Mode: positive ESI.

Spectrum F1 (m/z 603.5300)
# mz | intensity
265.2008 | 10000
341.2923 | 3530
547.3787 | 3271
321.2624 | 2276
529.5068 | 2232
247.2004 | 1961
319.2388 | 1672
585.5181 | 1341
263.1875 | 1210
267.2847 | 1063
Best ion formula, uncertain: C39H71O4+. A better scan would help confirm this. Some main peaks are unassigned, so the spectrum may be mixed. Elutes at 2133 s.

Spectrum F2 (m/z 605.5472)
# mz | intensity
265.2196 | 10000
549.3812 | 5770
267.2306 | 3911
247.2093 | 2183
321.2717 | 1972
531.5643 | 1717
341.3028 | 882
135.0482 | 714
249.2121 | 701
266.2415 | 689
Best ion formula, uncertain: C39H73O4+. Elutes at 2139 s.

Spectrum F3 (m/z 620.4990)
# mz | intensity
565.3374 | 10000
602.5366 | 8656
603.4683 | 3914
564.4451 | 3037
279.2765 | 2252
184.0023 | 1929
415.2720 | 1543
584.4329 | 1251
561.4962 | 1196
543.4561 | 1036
The ion is C34H71NO6P+. A better scan would help confirm this. Elutes at 2145 s.

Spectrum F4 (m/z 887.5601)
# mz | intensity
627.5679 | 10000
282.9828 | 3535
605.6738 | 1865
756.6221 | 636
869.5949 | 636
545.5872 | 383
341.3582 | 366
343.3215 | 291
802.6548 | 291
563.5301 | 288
C45H85NaO13P+; most likely C45H85O13P as [M+Na]+. No structure assigned. A better scan would help confirm this. Elutes at 2153 s.

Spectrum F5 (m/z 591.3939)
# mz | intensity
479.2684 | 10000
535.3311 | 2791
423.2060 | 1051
C38H56O3P+; most likely C38H55O3P as [M+H]+. No structure assigned. Elutes at 2153 s.
Annotated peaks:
- 535.3311: C34H48O3P+ (C4H8 lost)
- 479.2684: C30H40O3P+ (C8H16 lost)
- 423.2060: C26H32O3P+ (C12H24 lost)
Ranked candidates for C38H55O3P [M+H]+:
- (4-tert-butylphenyl) bis(2,4-ditert-butylphenyl) phosphite, CC(C)(C)c1ccc(OP(Oc2ccc(C(C)(C)C)cc2C(C)(C)C)Oc2ccc(C(C)(C)C)cc2C(C)(C)C)cc1: 0.12
- not listed: 0.88

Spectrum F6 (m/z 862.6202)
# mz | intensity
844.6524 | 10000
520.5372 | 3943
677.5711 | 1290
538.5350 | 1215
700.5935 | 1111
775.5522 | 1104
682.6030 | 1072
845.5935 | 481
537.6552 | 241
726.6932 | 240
Best ion formula, uncertain: C46H88NO13+. A better scan would help confirm this. Some main peaks are unassigned, so the spectrum may be mixed. Elutes at 2164 s.

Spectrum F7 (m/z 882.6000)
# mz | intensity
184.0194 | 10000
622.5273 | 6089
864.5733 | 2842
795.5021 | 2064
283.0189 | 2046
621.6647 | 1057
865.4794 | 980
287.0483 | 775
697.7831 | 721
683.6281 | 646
Best ion formula, uncertain: C52H85NO8P+. A better scan would help confirm this. Elutes at 2175 s.

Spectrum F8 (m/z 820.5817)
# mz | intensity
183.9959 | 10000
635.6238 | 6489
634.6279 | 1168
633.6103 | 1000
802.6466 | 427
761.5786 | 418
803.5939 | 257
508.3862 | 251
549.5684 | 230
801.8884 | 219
Best ion formula, uncertain: C47H83NO8P+. Elutes at 2188 s.

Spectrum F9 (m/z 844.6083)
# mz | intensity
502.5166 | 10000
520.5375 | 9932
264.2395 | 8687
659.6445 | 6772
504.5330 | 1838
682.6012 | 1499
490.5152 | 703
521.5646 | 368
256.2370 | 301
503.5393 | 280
The ion is C46H86NO12+. A better scan would help confirm this. Elutes at 2192 s.

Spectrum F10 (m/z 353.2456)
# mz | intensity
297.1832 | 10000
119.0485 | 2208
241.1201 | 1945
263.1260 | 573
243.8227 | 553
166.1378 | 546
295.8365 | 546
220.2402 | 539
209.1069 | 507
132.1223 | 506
Best ion formula, uncertain: C24H33O2+. A better scan would help confirm this. Elutes at 2194 s.
Annotated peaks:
- 297.1832: C20H25O2+ (C4H8 lost)
- 119.0485: C8H7O+

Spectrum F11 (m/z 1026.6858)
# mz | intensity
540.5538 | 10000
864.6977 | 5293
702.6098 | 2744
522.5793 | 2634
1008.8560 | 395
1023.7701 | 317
Best ion formula, uncertain: C52H100NO18+. A better scan would help confirm this. Some main peaks are unassigned, so the spectrum may be mixed. Elutes at 2226 s.

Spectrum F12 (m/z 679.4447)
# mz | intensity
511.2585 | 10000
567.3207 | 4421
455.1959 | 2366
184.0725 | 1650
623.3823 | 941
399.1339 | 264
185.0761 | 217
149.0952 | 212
C42H64O5P+; most likely C42H63O5P as [M+H]+. No structure assigned. Likely class: Organic phosphoric acids and derivatives. Elutes at 2232 s.
Annotated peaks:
- 623.3823: C38H56O5P+ (C4H8 lost)
- 567.3207: C34H48O5P+ (C8H16 lost)
- 511.2585: C30H40O5P+ (C12H24 lost)
- 455.1959: C26H32O5P+

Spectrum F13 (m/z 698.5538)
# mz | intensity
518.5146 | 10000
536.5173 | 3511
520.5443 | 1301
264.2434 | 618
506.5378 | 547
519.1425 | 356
Best ion formula, uncertain: C40H76NO8+. A better scan would help confirm this. Elutes at 2238 s.

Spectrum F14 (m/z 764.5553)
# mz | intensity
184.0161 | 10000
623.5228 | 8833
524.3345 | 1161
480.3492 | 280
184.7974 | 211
Best ion formula, uncertain: C44H79NO7P+. Elutes at 2243 s.

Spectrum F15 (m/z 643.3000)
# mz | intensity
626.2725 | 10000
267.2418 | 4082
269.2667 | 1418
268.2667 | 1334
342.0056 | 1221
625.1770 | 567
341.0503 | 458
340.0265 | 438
Losses from the precursor: NH3 to 626.2725. Ranked ion formulas (unconfirmed): C25H47N4O15+ (64% of fragment height). Assuming C25H47N4O15+: fragment formulas: 626.2725 C25H44N3O15+, 267.2418 C16H31N2O+. Elutes at 2261 s.

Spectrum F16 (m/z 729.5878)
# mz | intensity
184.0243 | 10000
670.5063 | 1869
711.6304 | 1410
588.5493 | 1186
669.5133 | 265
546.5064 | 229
C41H82N2O6P+; most likely C41H81N2O6P as [M+H]+. No structure assigned. A better scan would help confirm this. Elutes at 2271 s.

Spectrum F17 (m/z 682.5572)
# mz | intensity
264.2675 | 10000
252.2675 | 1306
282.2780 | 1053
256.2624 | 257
Probably HexCer 34:1;O2, C40H77NO8, as [M+H-H2O]+. Elutes at 2300 s.
Annotated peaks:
- 282.2780: C18H36NO+
- 264.2675: C18H34N+
- 252.2675: C17H34N+

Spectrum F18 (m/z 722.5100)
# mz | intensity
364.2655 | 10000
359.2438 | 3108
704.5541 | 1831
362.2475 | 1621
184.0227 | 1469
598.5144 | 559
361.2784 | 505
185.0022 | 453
The ion is C41H73NO7P+. A better scan would help confirm this. Elutes at 2320 s.

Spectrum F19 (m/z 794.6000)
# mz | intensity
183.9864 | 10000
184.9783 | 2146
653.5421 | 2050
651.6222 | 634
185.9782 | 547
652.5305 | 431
Best ion formula, uncertain: C46H85NO7P+. Elutes at 2322 s.

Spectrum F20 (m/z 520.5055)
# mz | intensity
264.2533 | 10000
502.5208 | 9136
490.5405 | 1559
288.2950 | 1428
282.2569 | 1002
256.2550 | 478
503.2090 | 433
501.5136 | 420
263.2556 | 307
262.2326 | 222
The ion is C34H66NO2+. A better scan would help confirm this. Some main peaks are unassigned, so the spectrum may be mixed. Elutes at 2323 s.

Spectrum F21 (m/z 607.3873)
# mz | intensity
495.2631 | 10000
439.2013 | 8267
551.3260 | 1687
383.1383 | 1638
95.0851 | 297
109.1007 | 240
C38H56O4P+; most likely C38H55O4P as [M+H]+. No structure assigned. Elutes at 2328 s.
Annotated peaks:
- 551.3260: C34H48O4P+ (C4H8 lost)
- 495.2631: C30H40O4P+ (C8H16 lost)
- 439.2013: C26H32O4P+ (C12H24 lost)
- 383.1383: C22H24O4P+
Ranked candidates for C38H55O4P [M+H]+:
- CC(C)(C)c1ccc(OP(=O)(Oc2ccc(C(C)(C)C)cc2C(C)(C)C)Oc2ccc(C(C)(C)C)cc2C(C)(C)C)cc1 (in silico): 0.16
- (2-tert-butylphenyl) bis(2,4-ditert-butylphenyl) phosphate, CC(C)(C)c1ccc(OP(=O)(Oc2ccccc2C(C)(C)C)Oc2ccc(C(C)(C)C)cc2C(C)(C)C)c(C(C)(C)C)c1: 0.04
- not listed: 0.80

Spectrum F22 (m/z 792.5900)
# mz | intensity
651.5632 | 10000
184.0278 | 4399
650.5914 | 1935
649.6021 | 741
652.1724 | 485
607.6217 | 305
Best ion formula, uncertain: C46H83NO7P+. A better scan would help confirm this. Elutes at 2342 s.

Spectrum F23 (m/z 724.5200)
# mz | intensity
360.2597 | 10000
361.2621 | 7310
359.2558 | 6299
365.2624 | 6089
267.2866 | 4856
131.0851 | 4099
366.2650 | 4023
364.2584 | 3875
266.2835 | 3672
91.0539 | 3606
Fragments with one fitting formula: 131.0851 C10H11+, 91.0539 C7H7+. Elutes at 2348 s.

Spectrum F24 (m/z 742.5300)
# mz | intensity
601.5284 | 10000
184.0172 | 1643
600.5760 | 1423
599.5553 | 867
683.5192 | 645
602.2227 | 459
Best ion formula, uncertain: C39H78NNaO8P+. A better scan would help confirm this. Elutes at 2376 s.
Annotated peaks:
- 601.5284: C36H74O4P+ (C3H4NNaO4 lost)

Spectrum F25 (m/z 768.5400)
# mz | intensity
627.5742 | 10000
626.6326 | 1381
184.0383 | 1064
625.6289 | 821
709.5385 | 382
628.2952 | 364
Best ion formula, uncertain: C43H77NO8P+. What was isolated is the M+2 isotope of that ion. Elutes at 2377 s.

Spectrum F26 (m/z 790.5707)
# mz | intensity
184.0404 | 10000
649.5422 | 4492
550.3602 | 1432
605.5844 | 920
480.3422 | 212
Best ion formula, uncertain: C46H81NO7P+. A better scan would help confirm this. Elutes at 2384 s.

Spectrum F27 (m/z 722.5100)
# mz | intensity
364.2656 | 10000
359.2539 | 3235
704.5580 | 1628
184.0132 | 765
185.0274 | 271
The ion is C41H73NO7P+. A better scan would help confirm this. Elutes at 2384 s.

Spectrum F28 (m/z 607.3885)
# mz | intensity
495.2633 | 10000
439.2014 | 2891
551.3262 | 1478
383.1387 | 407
C38H56O4P+; most likely C38H55O4P as [M+H]+. No structure assigned. Likely class: Organic phosphoric acids and derivatives. Elutes at 2399 s.
Annotated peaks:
- 551.3262: C34H48O4P+ (C4H8 lost)
- 495.2633: C30H40O4P+ (C8H16 lost)
- 439.2014: C26H32O4P+ (C12H24 lost)
- 383.1387: C22H24O4P+
Ranked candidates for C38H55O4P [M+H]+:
- CC(C)(C)c1ccc(OP(=O)(Oc2ccc(C(C)(C)C)cc2C(C)(C)C)Oc2ccc(C(C)(C)C)cc2C(C)(C)C)cc1 (in silico): 0.16
- (2-tert-butylphenyl) bis(2,4-ditert-butylphenyl) phosphate, CC(C)(C)c1ccc(OP(=O)(Oc2ccccc2C(C)(C)C)Oc2ccc(C(C)(C)C)cc2C(C)(C)C)c(C(C)(C)C)c1: 0.04
- not listed: 0.80

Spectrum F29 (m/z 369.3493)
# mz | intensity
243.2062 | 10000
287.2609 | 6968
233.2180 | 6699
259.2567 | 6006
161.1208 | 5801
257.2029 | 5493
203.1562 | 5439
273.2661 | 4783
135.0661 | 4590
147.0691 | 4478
The ion is C27H45+. A better scan would help confirm this. Some main peaks are unassigned, so the spectrum may be mixed. Elutes at 2409 s.

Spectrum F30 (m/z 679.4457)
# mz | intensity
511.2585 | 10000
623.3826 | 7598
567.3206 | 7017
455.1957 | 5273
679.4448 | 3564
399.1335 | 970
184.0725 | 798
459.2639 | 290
C42H64O5P+; most likely C42H63O5P as [M+H]+. No structure assigned. Likely class: Organic phosphoric acids and derivatives. Elutes at 2451 s.
Annotated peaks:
- 679.4448: C42H64O5P+ (precursor)
- 623.3826: C38H56O5P+ (C4H8 lost)
- 567.3206: C34H48O5P+ (C8H16 lost)
- 511.2585: C30H40O5P+ (C12H24 lost)
- 455.1957: C26H32O5P+
- 399.1335: C22H24O5P+

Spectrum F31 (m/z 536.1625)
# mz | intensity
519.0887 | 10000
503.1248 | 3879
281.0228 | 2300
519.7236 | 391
Likely siloxane background ion. A better scan would help confirm this. Elutes at 2455 s.

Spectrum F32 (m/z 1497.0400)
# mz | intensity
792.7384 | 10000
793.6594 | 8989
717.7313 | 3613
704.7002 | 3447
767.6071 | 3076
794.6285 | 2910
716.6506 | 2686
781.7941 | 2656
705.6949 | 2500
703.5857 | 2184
Best ion formula, uncertain: C83H152NO17P2+. A better scan would help confirm this. Some main peaks are unassigned, so the spectrum may be mixed. Elutes at 2475 s.

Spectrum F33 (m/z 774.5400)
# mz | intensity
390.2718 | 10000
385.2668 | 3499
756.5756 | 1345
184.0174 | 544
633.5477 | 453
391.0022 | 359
Best ion formula, uncertain: C45H77NO7P+. Elutes at 2480 s.

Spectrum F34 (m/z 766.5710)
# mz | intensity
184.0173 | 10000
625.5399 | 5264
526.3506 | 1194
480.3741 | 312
Best ion formula, uncertain: C44H81NO7P+. A better scan would help confirm this. Elutes at 2491 s.

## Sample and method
Source: Homo sapiens
MS platform: LTQ Orbitrap Velos
Preparation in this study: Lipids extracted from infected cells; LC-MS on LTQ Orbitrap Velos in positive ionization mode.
Dose: MOI 5
Material: cells
Strain: 2B4
Time: 72 h post-infection
Method: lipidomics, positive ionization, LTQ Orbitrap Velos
Treatment: icSARS-CoV infection
Title: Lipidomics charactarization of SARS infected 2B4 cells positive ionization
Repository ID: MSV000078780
